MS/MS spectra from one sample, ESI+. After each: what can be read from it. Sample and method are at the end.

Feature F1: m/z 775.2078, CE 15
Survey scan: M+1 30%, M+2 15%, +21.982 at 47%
strong (>30%): 130.051 177.034 231.045 235.020 245.062 355.075 421.084 484.121 550.125 757.198 [C26H41N6O16S2+] 775.210 [C26H43N6O17S2+ precursor]
medium (5-30%): 136.037 238.071 551.132
Call: Best ion formula, uncertain: C26H43N6O17S2+. tR 153 s.
Candidates for C26H42N6O17S2 [M+H]+, with the chance of each: NC(CCC(=O)NC(CSSCC(NC(=O)CCC(NCC(=O)C(O)C(O)C(O)CO)C(=O)O)C(=O)NCC(=O)O)C(=O)NCC(=O)O)C(=O)O (in silico) 0.17; not listed 0.83

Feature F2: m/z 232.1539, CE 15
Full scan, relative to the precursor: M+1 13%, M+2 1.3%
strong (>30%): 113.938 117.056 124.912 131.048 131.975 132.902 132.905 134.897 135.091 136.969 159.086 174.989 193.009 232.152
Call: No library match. No confident formula. Small ions: 135.091 C8H11N2+. tR 162 s.

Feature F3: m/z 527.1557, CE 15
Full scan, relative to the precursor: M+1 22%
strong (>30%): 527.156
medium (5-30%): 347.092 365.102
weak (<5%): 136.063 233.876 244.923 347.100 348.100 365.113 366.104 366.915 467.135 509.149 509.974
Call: The ion is C18H32NaO16+. This scan alone may not settle the call. tR 91 s.

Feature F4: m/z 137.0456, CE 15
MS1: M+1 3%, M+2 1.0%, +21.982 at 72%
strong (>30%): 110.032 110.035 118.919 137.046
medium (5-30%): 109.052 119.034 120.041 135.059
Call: Best ion formula, uncertain: C5H5N4O+. tR 144 s.

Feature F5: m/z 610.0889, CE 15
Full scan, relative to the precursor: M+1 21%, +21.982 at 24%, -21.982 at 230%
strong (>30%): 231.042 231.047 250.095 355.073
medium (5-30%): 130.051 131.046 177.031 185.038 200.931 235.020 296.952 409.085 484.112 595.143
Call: Tentatively CCOC1OC(COP(=O)(O)OP(=O)(O)OCC2OC(n3cnc4c(N)ncnc43)C(O)C2O)C(O)C1O or a related isomer (C17H27N5O14P2, [M+Na]+). Class: Purine nucleotides. This scan alone may not settle the call. tR 183 s.
Candidates for C17H27N5O14P2 [M+Na]+, with the chance of each: CCOC1OC(COP(=O)(O)OP(=O)(O)OCC2OC(n3cnc4c(N)ncnc43)C(O)C2O)C(O)C1O 0.51; Nc1ncnc2c1ncn2C1OC(COP(=O)(O)OP(=O)(O)OC2CC(CO)C(O)C(O)C2O)C(O)C1O 0.07; not listed 0.42

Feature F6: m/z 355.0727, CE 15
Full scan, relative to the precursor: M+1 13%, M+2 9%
strong (>30%): 131.046 [C4H7N2O3+] 131.994 [C4H6NS2+] 177.034 [C5H9N2O3S+]
medium (5-30%): 100.042 113.037 116.017 [C4H6NOS+] 122.068 130.050 [C5H8NO3+] 130.082 167.963 175.117 177.029 [C8H5N2O3+] 179.031 [C5H11N2OS2+] 238.994 [C9H7N2O2S2+]
Call: Tentatively Cys-Gly disulfide, NC(CSSCC(N)C(=O)NCC(=O)O)C(=O)NCC(=O)O or a related isomer (C10H18N4O6S2, [M+H]+). This scan alone may not settle the call. tR 104 s.
Candidates for C10H18N4O6S2 [M+H]+, with the chance of each: Cys-Gly disulfide, NC(CSSCC(N)C(=O)NCC(=O)O)C(=O)NCC(=O)O 0.57; not listed 0.43

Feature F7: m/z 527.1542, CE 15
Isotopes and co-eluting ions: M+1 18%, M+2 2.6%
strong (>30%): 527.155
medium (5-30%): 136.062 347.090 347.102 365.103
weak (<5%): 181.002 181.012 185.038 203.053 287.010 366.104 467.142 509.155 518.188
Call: Best ion formula, uncertain: C18H32NaO16+. tR 157 s.

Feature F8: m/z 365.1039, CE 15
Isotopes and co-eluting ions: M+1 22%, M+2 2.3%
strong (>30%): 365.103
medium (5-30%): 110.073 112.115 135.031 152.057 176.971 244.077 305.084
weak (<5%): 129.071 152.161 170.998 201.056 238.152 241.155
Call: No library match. No confident formula. Mass differences fit C2H4O2 to 305.084. Small ions: 129.071 C10H9+. tR 100 s.

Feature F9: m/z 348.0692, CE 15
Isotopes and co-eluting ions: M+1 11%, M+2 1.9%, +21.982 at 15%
strong (>30%): 136.062 [C5H6N5+]
medium (5-30%): 119.035 [C5H3N4+] 137.065
weak (<5%): 137.046
Call: [M+H]+ of C10H14N5O7P; probably adenosine 5'-monophosphate, Nc1ncnc2c1ncn2C1OC(COP(=O)(O)O)C(O)C1O or a near isomer. tR 77 s.
Candidates for C10H14N5O7P [M+H]+, with the chance of each: adenosine 5'-monophosphate, Nc1ncnc2c1ncn2C1OC(COP(=O)(O)O)C(O)C1O 0.29; 3'-AMP, Nc1ncnc2c1ncn2C1OC(CO)C(OP(=O)(O)O)C1O 0.05; 2'-Adenylic acid, Nc1ncnc2c1ncn2C1OC(CO)C(O)C1OP(=O)(O)O 0.04; not listed 0.62

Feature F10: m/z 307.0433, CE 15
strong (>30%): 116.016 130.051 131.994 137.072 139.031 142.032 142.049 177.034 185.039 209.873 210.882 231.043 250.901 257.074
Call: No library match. No confident formula. Small ions: 142.049 C6H8NO3+. The spectrum may be mixed. tR 186 s.

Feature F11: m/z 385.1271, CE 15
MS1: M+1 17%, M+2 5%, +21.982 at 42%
strong (>30%): 136.062 [C5H6N5+]
medium (5-30%): 134.026 191.971 [C3H2N3O5S+] 235.962
weak (<5%): 119.035 136.971 137.046 [C5H5N4O+] 137.066 174.994 185.037 192.973 192.983 233.967 291.303
Call: [M+H]+ of C14H20N6O5S; probably S-adenosylhomocysteine, Nc1ncnc2c1ncn2C1OC(CSCCC(N)C(=O)O)C(O)C1O or a near isomer. Class: 5'-deoxyribonucleosides. tR 164 s.
Candidates for C14H20N6O5S [M+H]+, with the chance of each: S-adenosylhomocysteine, Nc1ncnc2c1ncn2C1OC(CSCCC(N)C(=O)O)C(O)C1O 0.31; not listed 0.69

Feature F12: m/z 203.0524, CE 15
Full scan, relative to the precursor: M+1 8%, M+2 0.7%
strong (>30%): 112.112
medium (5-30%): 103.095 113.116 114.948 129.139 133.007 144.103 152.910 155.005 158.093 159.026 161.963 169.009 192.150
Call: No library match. No confident formula. tR 75 s.

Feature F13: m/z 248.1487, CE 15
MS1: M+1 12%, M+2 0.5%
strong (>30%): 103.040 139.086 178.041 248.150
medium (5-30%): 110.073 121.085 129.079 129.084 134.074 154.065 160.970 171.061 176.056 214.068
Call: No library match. No confident formula. tR 100 s.

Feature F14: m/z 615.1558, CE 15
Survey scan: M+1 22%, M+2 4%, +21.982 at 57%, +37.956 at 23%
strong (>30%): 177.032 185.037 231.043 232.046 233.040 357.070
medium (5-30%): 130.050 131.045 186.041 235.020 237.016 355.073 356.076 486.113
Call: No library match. No confident formula. Small ions: 130.050 C5H8NO3+. tR 103 s.

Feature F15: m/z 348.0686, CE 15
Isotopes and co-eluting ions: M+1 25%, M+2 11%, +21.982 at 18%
strong (>30%): 136.062 [C5H6N5+]
medium (5-30%): 119.034 [C4H7O4+]
weak (<5%): 137.065
Call: [M+H]+ of C10H14N5O7P; probably adenosine 5'-monophosphate, Nc1ncnc2c1ncn2C1OC(COP(=O)(O)O)C(O)C1O or a near isomer. tR 94 s.
Candidates for C10H14N5O7P [M+H]+, with the chance of each: adenosine 5'-monophosphate, Nc1ncnc2c1ncn2C1OC(COP(=O)(O)O)C(O)C1O 0.29; 3'-AMP, Nc1ncnc2c1ncn2C1OC(CO)C(OP(=O)(O)O)C1O 0.05; 2'-Adenylic acid, Nc1ncnc2c1ncn2C1OC(CO)C(O)C1OP(=O)(O)O 0.04; not listed 0.62

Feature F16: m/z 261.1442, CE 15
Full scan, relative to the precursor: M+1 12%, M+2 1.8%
strong (>30%): 215.139 [C10H19N2O3+] 261.145 [C11H21N2O5+ precursor]
medium (5-30%): 100.076 [C5H10NO+] 138.054 155.116 216.139
weak (<5%): 110.059 117.103 118.087 216.144 217.144
Call: C11H21N2O5+; most likely C11H20N2O5 as [M+H]+. No structure assigned. Class: Carboxylic acids and derivatives. This scan alone may not settle the call. tR 95 s.
Candidates for C11H20N2O5 [M+H]+, with the chance of each: CC(=O)NCCCCNC(CCC(=O)O)C(=O)O 0.13; not listed 0.87

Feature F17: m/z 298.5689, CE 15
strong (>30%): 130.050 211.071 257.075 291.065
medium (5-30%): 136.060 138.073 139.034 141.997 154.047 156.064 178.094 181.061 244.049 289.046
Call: Reads as multiply charged ion. This ion alone may not settle the call. tR 124 s.

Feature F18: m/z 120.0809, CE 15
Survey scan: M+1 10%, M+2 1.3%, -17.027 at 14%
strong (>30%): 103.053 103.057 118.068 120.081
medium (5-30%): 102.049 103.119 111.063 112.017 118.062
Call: The ion is C8H10N+. This scan alone may not settle the call. tR 180 s.

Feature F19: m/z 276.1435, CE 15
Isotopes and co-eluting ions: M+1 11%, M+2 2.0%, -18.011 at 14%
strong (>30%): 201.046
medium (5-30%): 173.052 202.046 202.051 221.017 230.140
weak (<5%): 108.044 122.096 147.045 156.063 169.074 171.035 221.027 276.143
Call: Best ion formula, uncertain: C12H22NO6+. This spectrum alone may not be enough to confirm it. Some main peaks are unassigned, so the spectrum may be mixed. tR 149 s.

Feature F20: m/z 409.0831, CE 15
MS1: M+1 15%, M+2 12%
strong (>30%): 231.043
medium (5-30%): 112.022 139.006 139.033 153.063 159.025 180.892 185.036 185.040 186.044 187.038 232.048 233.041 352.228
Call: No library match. Formula candidates: C13H21N4O7S2+ (score 0.15, explains 86%). tR 129 s.

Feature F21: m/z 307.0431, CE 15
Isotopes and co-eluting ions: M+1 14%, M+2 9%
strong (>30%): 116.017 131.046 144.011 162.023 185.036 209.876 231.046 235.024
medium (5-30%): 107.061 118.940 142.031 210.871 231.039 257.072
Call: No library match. No confident formula. tR 153 s.

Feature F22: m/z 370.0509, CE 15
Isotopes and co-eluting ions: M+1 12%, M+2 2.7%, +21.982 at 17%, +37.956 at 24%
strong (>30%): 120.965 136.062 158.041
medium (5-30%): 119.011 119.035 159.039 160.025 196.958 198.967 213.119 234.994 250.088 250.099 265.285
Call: The ion is C10H14N5NaO7P+. tR 65 s.

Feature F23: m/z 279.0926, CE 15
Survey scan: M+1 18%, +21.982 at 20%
strong (>30%): 201.046 [C12H10OP+] 279.093 [C18H16OP+ precursor]
medium (5-30%): 173.053 183.039 202.052
weak (<5%): 129.070 154.077 171.035 172.039 172.868 173.047 186.137 206.869 224.877
Call: Tentatively Triphenylphosphine oxide, O=P(c1ccccc1)(c1ccccc1)c1ccccc1 (C18H15OP, [M+H]+). Class: Benzene and substituted derivatives. This scan alone may not settle the call. tR 23 s.
Candidates for C18H15OP [M+H]+, with the chance of each: Triphenylphosphine oxide, O=P(c1ccccc1)(c1ccccc1)c1ccccc1 0.70; not listed 0.30

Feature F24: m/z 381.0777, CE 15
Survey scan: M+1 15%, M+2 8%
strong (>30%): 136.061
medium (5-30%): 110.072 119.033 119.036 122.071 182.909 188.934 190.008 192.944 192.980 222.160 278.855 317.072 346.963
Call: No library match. No confident formula. Small ions: 122.071 C6H8N3+. tR 66 s.

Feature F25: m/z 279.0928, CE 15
strong (>30%): 201.046 [C12H10OP+ from *P(=O)(c1ccccc1)c1ccccc1]
medium (5-30%): 120.080 171.033 171.040 173.054 202.052 221.017 279.091 [C18H16OP+ precursor]
weak (<5%): 122.998 128.059 136.967 154.075 179.013 183.031
Call: Likely Triphenylphosphine oxide, O=P(c1ccccc1)(c1ccccc1)c1ccccc1 (C18H15OP, [M+H]+). Class: Benzene and substituted derivatives. This scan alone may not settle the call. tR 162 s.
Candidates for C18H15OP [M+H]+, with the chance of each: Triphenylphosphine oxide, O=P(c1ccccc1)(c1ccccc1)c1ccccc1 0.75; not listed 0.25

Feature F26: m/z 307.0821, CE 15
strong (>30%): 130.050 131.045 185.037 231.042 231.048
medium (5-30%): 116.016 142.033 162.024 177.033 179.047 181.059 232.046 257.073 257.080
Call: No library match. No confident formula. tR 135 s.

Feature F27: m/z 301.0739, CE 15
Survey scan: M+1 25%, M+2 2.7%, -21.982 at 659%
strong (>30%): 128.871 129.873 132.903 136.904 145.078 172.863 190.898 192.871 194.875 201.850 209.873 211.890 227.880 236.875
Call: The ion is C18H15NaOP+. This ion alone may not settle the call. Some main peaks are unassigned, so the spectrum may be mixed. tR 29 s.

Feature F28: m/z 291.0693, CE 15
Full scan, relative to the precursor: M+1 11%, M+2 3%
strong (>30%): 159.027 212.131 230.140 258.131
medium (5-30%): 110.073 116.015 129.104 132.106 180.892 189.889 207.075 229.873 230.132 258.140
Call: The ion is C10H12N4NaO5+. This scan alone may not settle the call. Some main peaks are unassigned, so the spectrum may be mixed. tR 141 s.

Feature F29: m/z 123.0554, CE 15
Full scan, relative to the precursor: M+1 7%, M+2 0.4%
strong (>30%): 123.055 [C6H7N2O+ precursor]
medium (5-30%): 106.028 [C6H4NO+]
weak (<5%): 105.043
Call: C6H7N2O+; most likely C6H6N2O as [M+H]+. No structure assigned. tR 91 s.

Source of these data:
Mass spectrometer: Waters SYNAPT G2-S
